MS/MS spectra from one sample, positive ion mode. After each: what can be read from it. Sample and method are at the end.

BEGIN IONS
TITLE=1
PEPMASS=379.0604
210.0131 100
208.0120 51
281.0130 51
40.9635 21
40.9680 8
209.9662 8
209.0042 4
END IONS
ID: Unassigned. Eluted at 255 s.

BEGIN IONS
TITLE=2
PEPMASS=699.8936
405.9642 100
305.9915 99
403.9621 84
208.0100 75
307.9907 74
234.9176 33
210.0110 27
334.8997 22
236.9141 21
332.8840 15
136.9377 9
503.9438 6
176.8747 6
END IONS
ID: Likely inorganic or metal-containing ion. Eluted at 256 s.

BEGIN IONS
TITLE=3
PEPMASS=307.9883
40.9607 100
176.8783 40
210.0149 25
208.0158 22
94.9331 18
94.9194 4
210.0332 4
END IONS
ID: Likely inorganic or metal-containing ion. Eluted at 257 s.

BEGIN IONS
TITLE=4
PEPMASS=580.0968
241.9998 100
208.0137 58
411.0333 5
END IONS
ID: Formula candidates: C28H23NO11P+ (score 0.21, explains 100%). Eluted at 258 s.

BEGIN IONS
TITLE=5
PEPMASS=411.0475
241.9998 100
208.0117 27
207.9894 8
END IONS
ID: Formula candidates: C16H15N2O9S+ (score 0.25, explains 80%). Eluted at 259 s.

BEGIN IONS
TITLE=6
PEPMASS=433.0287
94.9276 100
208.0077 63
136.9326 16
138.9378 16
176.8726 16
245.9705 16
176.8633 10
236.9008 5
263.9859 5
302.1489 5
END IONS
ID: Likely inorganic or metal-containing ion. A better scan would help confirm this. Eluted at 259 s.

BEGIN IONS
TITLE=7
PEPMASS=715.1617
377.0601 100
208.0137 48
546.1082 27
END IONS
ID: Formula candidates: C32H31N2O17+ (score 0.12, explains 91%). Eluted at 259 s.

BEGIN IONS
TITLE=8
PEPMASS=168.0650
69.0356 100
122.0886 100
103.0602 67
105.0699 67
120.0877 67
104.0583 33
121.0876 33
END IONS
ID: Ion formula probably C8H10NO3+. A better scan would help confirm this. Some main peaks are unassigned, so the spectrum may be mixed. Eluted at 260 s.

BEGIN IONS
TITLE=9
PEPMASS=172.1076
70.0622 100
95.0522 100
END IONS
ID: Composition C7H14N3O2+; not identified further. Another ion of the same compound would help confirm this. Some main peaks are unassigned, so the spectrum may be mixed. Eluted at 261 s.

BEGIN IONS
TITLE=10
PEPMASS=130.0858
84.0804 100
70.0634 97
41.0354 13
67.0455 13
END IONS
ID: Composition C6H12NO2+; not identified further. Some main peaks are unassigned, so the spectrum may be mixed. Eluted at 262 s.

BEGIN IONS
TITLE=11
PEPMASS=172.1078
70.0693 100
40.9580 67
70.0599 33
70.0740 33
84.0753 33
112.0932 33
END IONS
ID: Composition C7H14N3O2+; not identified further. Another ion of the same compound would help confirm this. Some main peaks are unassigned, so the spectrum may be mixed. Eluted at 262 s.

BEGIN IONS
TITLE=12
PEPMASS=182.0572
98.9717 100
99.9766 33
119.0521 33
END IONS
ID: Ion formula probably C7H13KNO2+. Another ion of the same compound would help confirm this. Eluted at 262 s.

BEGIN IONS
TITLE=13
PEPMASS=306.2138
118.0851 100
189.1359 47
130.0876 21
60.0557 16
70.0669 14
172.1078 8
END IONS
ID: Low-mass fragments fit 118.0851 C5H12NO2+. Eluted at 262 s.

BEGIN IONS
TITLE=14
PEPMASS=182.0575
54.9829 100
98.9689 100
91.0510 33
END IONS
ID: Ion formula probably C7H13KNO2+. Another ion of the same compound would help confirm this. Some main peaks are unassigned, so the spectrum may be mixed. Eluted at 262 s.

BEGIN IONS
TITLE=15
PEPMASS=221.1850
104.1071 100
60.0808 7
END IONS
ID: Formula candidates: C10H25N2O3+ (score 0.61, explains 80%). If C10H25N2O3+: peaks explained: 104.1071 C5H14NO+, 60.0808 C3H10N+. Eluted at 262 s.

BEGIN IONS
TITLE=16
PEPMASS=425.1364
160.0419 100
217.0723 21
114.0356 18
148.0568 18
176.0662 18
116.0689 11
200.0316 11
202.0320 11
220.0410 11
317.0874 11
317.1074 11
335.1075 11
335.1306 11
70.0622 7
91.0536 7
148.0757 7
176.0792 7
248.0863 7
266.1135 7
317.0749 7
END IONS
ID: Likely Furbucillin, CC(C)CC(OC(=O)c1ccco1)C(=O)NC1C(=O)N2C1SC(C)(C)C2C(=O)O or a close isomer (C19H24N2O7S, [M+H]+). Eluted at 263 s.
Assigned peaks: m/z 91.0536 C7H7+; m/z 114.0356 C5H8NS+; m/z 148.0757 C9H10NO+; m/z 160.0419 C6H10NO2S+; m/z 202.0320 C11H8NOS+; m/z 220.0410 C11H10NO2S+; m/z 317.0749 C15H13N2O6+; m/z 335.1075 C16H19N2O4S+; m/z 335.1306 C18H23O4S+
Chance of each structure for C19H24N2O7S [M+H]+: 0.73 Furbucillin, CC(C)CC(OC(=O)c1ccco1)C(=O)NC1C(=O)N2C1SC(C)(C)C2C(=O)O; 0.27 other

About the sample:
Species: Homo sapiens
Mass spectrometer: ABI Sciex 6600 TripleTOF
Strain: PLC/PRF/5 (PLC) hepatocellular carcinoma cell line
Genotype: circLARP2 knockout
Material: Cultured cells
Sample: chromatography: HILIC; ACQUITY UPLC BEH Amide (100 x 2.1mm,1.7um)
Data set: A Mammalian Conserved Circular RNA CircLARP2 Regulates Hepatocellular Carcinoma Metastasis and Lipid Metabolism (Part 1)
